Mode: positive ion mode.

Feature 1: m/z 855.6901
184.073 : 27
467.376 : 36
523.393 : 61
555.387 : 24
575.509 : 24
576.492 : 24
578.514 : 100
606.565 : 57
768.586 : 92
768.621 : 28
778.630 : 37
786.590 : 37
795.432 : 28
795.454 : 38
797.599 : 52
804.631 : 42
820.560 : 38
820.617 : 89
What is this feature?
Best ion formula, uncertain: C49H96N2O7P+. Eluted at 383 s.
Assigned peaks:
  768.621 C49H85O4P+•
  768.586 C44H83NO7P+
  578.514 C36H68NO4+
  523.393 C31H56O4P+
  184.073 C5H15NO4P+

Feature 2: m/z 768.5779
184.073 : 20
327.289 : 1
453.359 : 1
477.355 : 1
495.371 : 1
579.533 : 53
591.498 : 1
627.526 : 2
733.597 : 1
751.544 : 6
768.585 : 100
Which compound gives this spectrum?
Best ion formula, uncertain: C44H81NO7P+. What was isolated is the M+2 isotope of that ion. (p = 0.70). Eluted at 385 s.

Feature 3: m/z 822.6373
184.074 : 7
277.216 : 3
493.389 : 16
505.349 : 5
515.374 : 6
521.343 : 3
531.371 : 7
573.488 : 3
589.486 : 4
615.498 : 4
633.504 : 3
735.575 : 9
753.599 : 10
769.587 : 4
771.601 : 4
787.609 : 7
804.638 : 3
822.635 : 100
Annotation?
Mass differences fit H2O + NH3 to 787.609. Eluted at 386 s.

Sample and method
Species: Homo sapiens
Method: positive ion mode
Treatment: vehicle control (untreated)
Material: white adipose tissue
Project: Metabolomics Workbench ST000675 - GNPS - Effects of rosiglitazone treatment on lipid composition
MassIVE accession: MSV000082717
